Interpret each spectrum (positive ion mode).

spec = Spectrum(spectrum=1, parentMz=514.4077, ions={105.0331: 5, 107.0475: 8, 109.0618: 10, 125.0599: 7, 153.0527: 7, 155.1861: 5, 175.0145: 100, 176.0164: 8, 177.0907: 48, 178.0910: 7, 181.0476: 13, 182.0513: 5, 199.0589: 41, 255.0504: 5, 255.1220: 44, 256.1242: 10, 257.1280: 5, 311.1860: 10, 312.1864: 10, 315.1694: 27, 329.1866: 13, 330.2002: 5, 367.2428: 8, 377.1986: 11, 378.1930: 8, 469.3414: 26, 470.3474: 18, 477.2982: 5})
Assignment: Best ion formula, uncertain: C29H56NO6+. This ion alone may not settle the call. tR 545 s.

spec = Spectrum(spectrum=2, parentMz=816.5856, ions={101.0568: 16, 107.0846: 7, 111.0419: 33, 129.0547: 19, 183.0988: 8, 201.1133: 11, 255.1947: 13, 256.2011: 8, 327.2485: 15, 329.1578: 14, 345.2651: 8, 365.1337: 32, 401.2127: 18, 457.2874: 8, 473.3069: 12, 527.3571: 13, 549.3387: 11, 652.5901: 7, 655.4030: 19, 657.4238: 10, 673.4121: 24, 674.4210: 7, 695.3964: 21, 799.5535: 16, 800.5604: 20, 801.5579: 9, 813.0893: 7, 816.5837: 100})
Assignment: Best ion formula, uncertain: C44H82NO12+. A better scan would help confirm this. tR 545 s.

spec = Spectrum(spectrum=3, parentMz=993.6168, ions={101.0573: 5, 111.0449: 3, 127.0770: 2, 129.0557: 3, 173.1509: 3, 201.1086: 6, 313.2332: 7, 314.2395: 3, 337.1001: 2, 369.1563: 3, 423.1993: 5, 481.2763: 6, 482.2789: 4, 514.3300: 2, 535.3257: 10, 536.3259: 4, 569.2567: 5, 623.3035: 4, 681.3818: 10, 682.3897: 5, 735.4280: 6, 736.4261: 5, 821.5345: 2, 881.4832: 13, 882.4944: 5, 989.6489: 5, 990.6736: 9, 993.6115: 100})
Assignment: Likely formula C52H90O16 ([M+Na]+, ion C52H90NaO16+). A better scan would help confirm this. tR 547 s.

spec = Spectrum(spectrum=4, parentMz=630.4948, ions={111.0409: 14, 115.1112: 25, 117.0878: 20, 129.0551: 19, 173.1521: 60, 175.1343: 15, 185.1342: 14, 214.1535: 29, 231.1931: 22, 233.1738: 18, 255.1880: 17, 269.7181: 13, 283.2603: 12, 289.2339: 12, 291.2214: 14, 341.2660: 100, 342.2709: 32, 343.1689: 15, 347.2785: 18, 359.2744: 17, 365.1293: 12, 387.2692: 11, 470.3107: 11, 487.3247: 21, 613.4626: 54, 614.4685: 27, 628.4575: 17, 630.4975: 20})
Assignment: Likely formula C35H64O8 ([M+NH4]+, ion C35H68NO8+). tR 549 s.

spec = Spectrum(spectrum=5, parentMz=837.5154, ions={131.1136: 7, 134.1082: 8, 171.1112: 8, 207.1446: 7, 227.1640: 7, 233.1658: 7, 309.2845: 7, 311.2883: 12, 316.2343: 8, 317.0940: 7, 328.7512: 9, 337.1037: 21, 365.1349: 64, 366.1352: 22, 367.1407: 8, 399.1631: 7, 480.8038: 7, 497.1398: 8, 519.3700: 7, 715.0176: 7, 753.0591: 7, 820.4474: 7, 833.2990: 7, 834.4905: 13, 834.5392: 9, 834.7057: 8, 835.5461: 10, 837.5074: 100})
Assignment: Best ion formula, uncertain: C44H78KO12+. This ion alone may not settle the call. tR 550 s.

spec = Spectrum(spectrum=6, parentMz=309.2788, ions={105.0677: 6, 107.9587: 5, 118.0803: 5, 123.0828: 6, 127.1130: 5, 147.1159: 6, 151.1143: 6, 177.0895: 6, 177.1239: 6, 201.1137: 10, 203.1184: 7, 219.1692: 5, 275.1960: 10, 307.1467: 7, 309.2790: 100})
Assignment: Best ion formula, uncertain: C20H37O2+. A better scan would help confirm this. tR 552 s.

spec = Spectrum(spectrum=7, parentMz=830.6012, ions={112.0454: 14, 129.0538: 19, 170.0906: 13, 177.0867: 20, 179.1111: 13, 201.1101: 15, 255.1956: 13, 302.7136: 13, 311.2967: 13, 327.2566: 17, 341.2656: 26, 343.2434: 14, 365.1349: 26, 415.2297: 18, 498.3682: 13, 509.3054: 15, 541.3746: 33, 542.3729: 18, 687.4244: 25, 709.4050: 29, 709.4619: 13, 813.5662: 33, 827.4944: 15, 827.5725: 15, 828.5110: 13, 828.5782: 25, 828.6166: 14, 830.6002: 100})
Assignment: Best ion formula, uncertain: C45H84NO12+. A better scan would help confirm this. tR 555 s.

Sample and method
Sample origin: Homo sapiens
Acquired on: maXis
Material: skin swab
Dataset: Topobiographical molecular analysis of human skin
